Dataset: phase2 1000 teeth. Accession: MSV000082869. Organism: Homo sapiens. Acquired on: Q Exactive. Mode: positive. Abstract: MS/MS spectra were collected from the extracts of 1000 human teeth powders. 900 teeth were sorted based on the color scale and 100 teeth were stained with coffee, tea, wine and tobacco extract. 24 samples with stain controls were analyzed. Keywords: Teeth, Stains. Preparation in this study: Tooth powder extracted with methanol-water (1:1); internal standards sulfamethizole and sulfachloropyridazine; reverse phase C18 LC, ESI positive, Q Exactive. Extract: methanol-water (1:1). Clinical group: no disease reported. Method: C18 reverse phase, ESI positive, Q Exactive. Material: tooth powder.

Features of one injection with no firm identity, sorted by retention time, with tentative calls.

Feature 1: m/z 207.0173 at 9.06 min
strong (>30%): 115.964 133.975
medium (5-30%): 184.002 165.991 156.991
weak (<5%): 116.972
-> Reads as inorganic or metal-containing ion. This scan alone may not settle the call.

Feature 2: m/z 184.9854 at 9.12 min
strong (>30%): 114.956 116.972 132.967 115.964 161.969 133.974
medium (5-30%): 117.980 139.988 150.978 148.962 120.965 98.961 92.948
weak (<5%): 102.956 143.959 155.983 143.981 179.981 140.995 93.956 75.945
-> Reads as inorganic or metal-containing ion.

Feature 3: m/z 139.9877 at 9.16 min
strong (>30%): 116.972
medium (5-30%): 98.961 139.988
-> Reads as inorganic or metal-containing ion.

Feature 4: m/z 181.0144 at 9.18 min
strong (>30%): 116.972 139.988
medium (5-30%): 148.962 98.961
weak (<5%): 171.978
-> Reads as inorganic or metal-containing ion.

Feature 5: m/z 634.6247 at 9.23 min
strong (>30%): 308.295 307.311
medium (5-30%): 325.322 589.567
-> Ion formula probably C40H80N3O2+.
Annotated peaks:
  307.311 = C20H39N2+
  308.295 = C20H38NO+
  325.322 = C20H41N2O+
  589.567 = C38H73N2O2+ loss of C2H7N

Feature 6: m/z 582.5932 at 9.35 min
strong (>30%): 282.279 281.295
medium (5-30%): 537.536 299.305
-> Tentatively N-[2-(hexadecanoylamino)ethyl]octadecanamide, CCCCCCCCCCCCCCCCCC(=O)NCCNC(=O)CCCCCCCCCCCCCCC or a related isomer (C36H72N2O2, [M+NH4]+).
Possible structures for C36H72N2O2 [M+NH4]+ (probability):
  N-[2-(hexadecanoylamino)ethyl]octadecanamide, CCCCCCCCCCCCCCCCCC(=O)NCCNC(=O)CCCCCCCCCCCCCCC 0.65
  something else 0.35
Annotated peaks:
  281.295 = C18H37N2+
  282.279 = C18H36NO+
  299.305 = C18H39N2O+
  537.536 = C34H69N2O2+ loss of C2H7N

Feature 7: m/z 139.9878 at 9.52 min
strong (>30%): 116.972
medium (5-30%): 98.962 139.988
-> Reads as inorganic or metal-containing ion.

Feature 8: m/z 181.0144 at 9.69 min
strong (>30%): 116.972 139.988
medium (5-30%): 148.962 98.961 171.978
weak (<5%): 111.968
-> Reads as inorganic or metal-containing ion.

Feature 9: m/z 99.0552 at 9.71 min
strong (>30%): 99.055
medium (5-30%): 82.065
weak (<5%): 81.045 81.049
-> Likely formula C4H6N2O ([M+H]+, ion C4H7N2O+).

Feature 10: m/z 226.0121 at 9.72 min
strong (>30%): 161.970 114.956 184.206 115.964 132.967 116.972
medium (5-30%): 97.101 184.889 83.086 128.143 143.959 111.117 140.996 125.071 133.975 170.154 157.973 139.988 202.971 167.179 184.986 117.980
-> Reads as inorganic or metal-containing ion. This scan alone may not settle the call.

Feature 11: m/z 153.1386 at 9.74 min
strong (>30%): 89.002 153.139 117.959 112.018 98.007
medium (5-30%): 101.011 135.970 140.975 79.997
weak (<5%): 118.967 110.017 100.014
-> Ion formula probably C9H17N2+. This ion alone may not settle the call. Some main peaks are unassigned, so the spectrum may be mixed.

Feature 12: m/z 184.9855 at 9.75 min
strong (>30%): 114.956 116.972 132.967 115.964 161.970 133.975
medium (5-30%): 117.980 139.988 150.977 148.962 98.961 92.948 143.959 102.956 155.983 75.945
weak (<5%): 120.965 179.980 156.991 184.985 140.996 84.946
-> Reads as inorganic or metal-containing ion.

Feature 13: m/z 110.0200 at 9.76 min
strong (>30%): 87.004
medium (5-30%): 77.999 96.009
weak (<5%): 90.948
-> Reads as magnesium adduct ion (MgC2H4N3O+). This scan alone may not settle the call.

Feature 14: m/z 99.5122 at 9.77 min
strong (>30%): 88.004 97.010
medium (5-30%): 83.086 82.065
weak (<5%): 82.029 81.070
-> No annotation.

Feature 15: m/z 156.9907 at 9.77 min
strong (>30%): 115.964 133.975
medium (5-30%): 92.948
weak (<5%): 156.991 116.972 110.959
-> Reads as inorganic or metal-containing ion.

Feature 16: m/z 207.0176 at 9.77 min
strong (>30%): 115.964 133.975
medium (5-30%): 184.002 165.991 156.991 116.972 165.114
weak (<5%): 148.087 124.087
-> Reads as inorganic or metal-containing ion. This scan alone may not settle the call.

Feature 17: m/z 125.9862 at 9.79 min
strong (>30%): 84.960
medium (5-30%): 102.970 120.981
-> Reads as calcium adduct ion (CaC3H4NO2+).

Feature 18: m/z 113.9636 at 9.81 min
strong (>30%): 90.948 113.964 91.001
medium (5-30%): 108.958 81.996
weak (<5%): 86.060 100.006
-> Reads as inorganic or metal-containing ion. This scan alone may not settle the call.

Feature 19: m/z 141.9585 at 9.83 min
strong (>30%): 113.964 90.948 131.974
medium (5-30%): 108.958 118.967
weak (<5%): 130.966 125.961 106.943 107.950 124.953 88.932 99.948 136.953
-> Reads as inorganic or metal-containing ion.

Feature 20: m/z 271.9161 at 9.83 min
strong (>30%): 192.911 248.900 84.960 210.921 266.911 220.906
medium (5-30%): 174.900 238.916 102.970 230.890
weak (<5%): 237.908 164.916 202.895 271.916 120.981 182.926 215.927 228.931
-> Reads as inorganic or metal-containing ion.

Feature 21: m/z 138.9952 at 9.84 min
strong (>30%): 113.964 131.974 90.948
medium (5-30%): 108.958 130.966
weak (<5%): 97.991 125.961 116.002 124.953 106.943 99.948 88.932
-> Reads as inorganic or metal-containing ion.

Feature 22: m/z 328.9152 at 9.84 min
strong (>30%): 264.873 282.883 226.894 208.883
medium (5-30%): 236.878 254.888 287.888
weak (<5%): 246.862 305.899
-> Reads as inorganic or metal-containing ion.
